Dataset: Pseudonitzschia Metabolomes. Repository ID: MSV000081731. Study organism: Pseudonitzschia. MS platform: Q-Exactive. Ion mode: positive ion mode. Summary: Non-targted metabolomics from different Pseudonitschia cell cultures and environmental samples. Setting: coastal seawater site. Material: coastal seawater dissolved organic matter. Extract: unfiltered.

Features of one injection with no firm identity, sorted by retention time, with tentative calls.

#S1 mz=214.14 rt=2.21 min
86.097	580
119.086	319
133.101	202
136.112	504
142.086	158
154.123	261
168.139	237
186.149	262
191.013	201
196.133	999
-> By mass alone: 86.097 C5H12N+.

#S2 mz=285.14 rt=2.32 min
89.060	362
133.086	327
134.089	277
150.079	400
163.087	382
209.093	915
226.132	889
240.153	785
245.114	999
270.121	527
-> No confident match or formula.

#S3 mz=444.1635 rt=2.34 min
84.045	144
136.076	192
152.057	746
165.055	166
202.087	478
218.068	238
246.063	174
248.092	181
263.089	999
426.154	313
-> By mass alone: 136.076 C8H10NO+, 84.045 C4H6NO+.
